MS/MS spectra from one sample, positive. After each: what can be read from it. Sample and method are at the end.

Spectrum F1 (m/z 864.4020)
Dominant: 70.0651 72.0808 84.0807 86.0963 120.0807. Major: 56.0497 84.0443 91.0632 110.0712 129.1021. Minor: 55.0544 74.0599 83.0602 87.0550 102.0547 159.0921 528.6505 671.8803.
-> Small ions: 159.0921 C10H11N2+, 110.0712 C5H8N3+, 102.0547 C4H8NO2+, 87.0550 C3H7N2O+, 86.0963 C5H12N+, 84.0807 C5H10N+, 84.0443 C4H6NO+, 83.0602 C4H7N2+, 74.0599 C3H8NO+, 72.0808 C4H10N+, 70.0651 C4H8N+, 56.0497 C3H6N+, 55.0544 C4H7+. Elutes at 5.9 min.

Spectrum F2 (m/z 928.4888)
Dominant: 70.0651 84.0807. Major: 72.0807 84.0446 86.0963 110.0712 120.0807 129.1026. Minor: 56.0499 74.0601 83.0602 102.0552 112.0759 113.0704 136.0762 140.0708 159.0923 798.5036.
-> Small ions: 140.0708 C7H10NO2+, 113.0704 C5H9N2O+, 112.0759 C6H10NO+, 110.0712 C5H8N3+, 102.0552 C4H8NO2+, 86.0963 C5H12N+, 84.0807 C5H10N+, 84.0446 C4H6NO+, 83.0602 C4H7N2+, 74.0601 C3H8NO+, 72.0807 C4H10N+, 70.0651 C4H8N+, 56.0499 C3H6N+. Elutes at 5.9 min.

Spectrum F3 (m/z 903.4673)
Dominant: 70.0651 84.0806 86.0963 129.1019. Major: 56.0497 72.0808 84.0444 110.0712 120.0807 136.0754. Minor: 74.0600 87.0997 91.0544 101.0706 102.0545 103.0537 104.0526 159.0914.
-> Small ions: 159.0914 C10H11N2+, 110.0712 C5H8N3+, 103.0537 C8H7+, 102.0545 C4H8NO2+, 101.0706 C4H9N2O+, 91.0544 C7H7+, 86.0963 C5H12N+, 84.0806 C5H10N+, 84.0444 C4H6NO+, 74.0600 C3H8NO+, 72.0808 C4H10N+, 70.0651 C4H8N+, 56.0497 C3H6N+. Elutes at 6.0 min.

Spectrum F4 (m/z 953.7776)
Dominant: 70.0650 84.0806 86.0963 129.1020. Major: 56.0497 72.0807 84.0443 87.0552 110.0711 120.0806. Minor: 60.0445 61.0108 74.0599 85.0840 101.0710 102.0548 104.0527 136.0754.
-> Small ions: 110.0711 C5H8N3+, 102.0548 C4H8NO2+, 101.0710 C4H9N2O+, 87.0552 C3H7N2O+, 86.0963 C5H12N+, 84.0806 C5H10N+, 84.0443 C4H6NO+, 74.0599 C3H8NO+, 72.0807 C4H10N+, 70.0650 C4H8N+, 60.0445 C2H6NO+, 56.0497 C3H6N+. Elutes at 6.1 min.

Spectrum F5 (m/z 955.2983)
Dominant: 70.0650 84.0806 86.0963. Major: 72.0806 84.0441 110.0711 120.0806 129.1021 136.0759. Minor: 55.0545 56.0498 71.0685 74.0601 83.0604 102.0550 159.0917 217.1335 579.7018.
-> Small ions: 159.0917 C10H11N2+, 110.0711 C5H8N3+, 102.0550 C4H8NO2+, 86.0963 C5H12N+, 84.0806 C5H10N+, 84.0441 C4H6NO+, 83.0604 C4H7N2+, 74.0601 C3H8NO+, 72.0806 C4H10N+, 70.0650 C4H8N+, 56.0498 C3H6N+, 55.0545 C4H7+. Elutes at 6.2 min.

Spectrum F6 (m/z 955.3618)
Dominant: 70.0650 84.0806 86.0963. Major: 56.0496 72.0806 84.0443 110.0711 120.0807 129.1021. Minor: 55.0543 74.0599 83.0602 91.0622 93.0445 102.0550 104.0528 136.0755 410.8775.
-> Small ions: 110.0711 C5H8N3+, 102.0550 C4H8NO2+, 93.0445 C5H5N2+, 86.0963 C5H12N+, 84.0806 C5H10N+, 84.0443 C4H6NO+, 83.0602 C4H7N2+, 74.0599 C3H8NO+, 72.0806 C4H10N+, 70.0650 C4H8N+, 56.0496 C3H6N+, 55.0543 C4H7+. Elutes at 6.2 min.

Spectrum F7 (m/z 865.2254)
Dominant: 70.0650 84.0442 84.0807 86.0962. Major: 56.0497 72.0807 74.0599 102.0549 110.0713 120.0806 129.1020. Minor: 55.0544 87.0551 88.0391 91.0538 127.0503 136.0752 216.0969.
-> Small ions: 127.0503 C5H7N2O2+, 110.0713 C5H8N3+, 102.0549 C4H8NO2+, 91.0538 C7H7+, 88.0391 C3H6NO2+, 87.0551 C3H7N2O+, 86.0962 C5H12N+, 84.0807 C5H10N+, 84.0442 C4H6NO+, 74.0599 C3H8NO+, 72.0807 C4H10N+, 70.0650 C4H8N+, 56.0497 C3H6N+, 55.0544 C4H7+. Elutes at 6.2 min.

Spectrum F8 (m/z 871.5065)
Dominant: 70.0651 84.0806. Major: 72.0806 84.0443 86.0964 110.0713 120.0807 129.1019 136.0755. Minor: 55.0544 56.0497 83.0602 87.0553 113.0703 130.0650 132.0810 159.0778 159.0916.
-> Small ions: 159.0916 C10H11N2+, 132.0810 C9H10N+, 130.0650 C9H8N+, 110.0713 C5H8N3+, 87.0553 C3H7N2O+, 86.0964 C5H12N+, 84.0806 C5H10N+, 84.0443 C4H6NO+, 83.0602 C4H7N2+, 72.0806 C4H10N+, 70.0651 C4H8N+, 56.0497 C3H6N+, 55.0544 C4H7+. Elutes at 6.2 min.

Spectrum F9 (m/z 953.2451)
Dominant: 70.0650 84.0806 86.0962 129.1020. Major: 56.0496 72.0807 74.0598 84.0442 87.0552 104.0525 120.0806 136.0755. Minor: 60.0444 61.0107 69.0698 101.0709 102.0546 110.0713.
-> Small ions: 110.0713 C5H8N3+, 102.0546 C4H8NO2+, 101.0709 C4H9N2O+, 87.0552 C3H7N2O+, 86.0962 C5H12N+, 84.0806 C5H10N+, 84.0442 C4H6NO+, 74.0598 C3H8NO+, 72.0807 C4H10N+, 70.0650 C4H8N+, 69.0698 C5H9+, 60.0444 C2H6NO+, 56.0496 C3H6N+. Elutes at 6.2 min.

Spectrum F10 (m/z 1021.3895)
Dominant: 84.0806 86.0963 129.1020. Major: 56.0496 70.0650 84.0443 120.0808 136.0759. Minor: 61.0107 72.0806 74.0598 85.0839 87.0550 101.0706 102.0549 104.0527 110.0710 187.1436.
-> Small ions: 110.0710 C5H8N3+, 102.0549 C4H8NO2+, 101.0706 C4H9N2O+, 87.0550 C3H7N2O+, 86.0963 C5H12N+, 84.0806 C5H10N+, 84.0443 C4H6NO+, 74.0598 C3H8NO+, 72.0806 C4H10N+, 70.0650 C4H8N+, 56.0496 C3H6N+. Elutes at 6.3 min.

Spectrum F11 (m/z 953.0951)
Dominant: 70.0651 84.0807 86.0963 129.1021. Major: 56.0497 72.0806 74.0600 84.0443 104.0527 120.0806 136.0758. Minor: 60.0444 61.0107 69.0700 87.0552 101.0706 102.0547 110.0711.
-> Small ions: 110.0711 C5H8N3+, 102.0547 C4H8NO2+, 101.0706 C4H9N2O+, 87.0552 C3H7N2O+, 86.0963 C5H12N+, 84.0807 C5H10N+, 84.0443 C4H6NO+, 74.0600 C3H8NO+, 72.0806 C4H10N+, 70.0651 C4H8N+, 69.0700 C5H9+, 60.0444 C2H6NO+, 56.0497 C3H6N+. Elutes at 6.3 min.

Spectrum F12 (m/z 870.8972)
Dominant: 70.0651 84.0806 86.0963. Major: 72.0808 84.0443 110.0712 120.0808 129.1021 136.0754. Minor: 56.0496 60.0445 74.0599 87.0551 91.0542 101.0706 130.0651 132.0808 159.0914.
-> Small ions: 159.0914 C10H11N2+, 132.0808 C9H10N+, 130.0651 C9H8N+, 110.0712 C5H8N3+, 101.0706 C4H9N2O+, 91.0542 C7H7+, 87.0551 C3H7N2O+, 86.0963 C5H12N+, 84.0806 C5H10N+, 84.0443 C4H6NO+, 74.0599 C3H8NO+, 72.0808 C4H10N+, 70.0651 C4H8N+, 60.0445 C2H6NO+, 56.0496 C3H6N+. Elutes at 6.7 min.

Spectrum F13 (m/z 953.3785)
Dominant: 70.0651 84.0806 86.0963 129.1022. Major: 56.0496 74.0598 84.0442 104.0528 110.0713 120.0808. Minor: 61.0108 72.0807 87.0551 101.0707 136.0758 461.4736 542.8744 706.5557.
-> Small ions: 110.0713 C5H8N3+, 101.0707 C4H9N2O+, 87.0551 C3H7N2O+, 86.0963 C5H12N+, 84.0806 C5H10N+, 84.0442 C4H6NO+, 74.0598 C3H8NO+, 72.0807 C4H10N+, 70.0651 C4H8N+, 56.0496 C3H6N+. Elutes at 7.1 min.

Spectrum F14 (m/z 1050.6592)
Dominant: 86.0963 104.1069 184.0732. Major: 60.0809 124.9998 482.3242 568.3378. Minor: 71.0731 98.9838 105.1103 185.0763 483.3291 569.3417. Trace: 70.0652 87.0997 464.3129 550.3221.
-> Small ions: 104.1069 C5H14NO+, 86.0963 C5H12N+, 60.0809 C3H10N+. Elutes at 7.3 min.

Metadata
Species: Mus musculus
MS platform: Q Exactive
Sample: extract: 70% methanol; material: liver
Dataset: BAAT knockout mouse metabolome
